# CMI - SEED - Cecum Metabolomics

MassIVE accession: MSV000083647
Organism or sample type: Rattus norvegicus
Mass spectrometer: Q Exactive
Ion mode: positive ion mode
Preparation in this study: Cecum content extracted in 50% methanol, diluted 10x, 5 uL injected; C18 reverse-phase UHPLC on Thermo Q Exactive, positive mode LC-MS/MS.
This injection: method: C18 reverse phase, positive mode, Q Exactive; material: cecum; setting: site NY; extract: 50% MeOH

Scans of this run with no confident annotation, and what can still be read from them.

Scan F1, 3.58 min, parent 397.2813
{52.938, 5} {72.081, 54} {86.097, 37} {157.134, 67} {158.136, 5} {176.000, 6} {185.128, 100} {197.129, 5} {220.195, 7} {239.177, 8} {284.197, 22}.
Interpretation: Tentative composition C20H37N4O4+.
Assigned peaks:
  72.081: C4H10N+
  86.097: C5H12N+
  157.134: C8H17N2O+
  185.128: C9H17N2O2+
  197.129: C10H17N2O2+
  284.197: C14H26N3O3+

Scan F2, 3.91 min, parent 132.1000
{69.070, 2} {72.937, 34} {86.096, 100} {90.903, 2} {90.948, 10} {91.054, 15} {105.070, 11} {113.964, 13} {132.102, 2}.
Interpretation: Ion C6H14NO2+, likely [M+H]+ of C6H13NO2; structure open.
Assigned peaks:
  86.096: C5H12N+
  132.102: C6H14NO2+ precursor
Chance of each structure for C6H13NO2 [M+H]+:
  Leucine, CC(C)CC(N)C(=O)O: 16%
  Isoleucine, CCC(C)C(N)C(=O)O: 6%
  not listed: 78%

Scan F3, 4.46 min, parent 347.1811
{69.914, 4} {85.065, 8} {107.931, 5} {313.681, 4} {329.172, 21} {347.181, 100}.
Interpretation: Losses from the precursor: H2O to 329.172. Ranked ion formulas (unconfirmed): C15H27N2O7+ (54% of fragment height). Top candidate: [M+H]+ of C15H26N2O7. Assuming C15H27N2O7+: fragment formulas: 329.172 C15H25N2O6+, 85.065 C5H9O+.

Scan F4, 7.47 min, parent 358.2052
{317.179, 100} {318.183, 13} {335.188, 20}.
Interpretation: Ranked ion formulas (unconfirmed): C18H32NO4S+ (46% of fragment height).
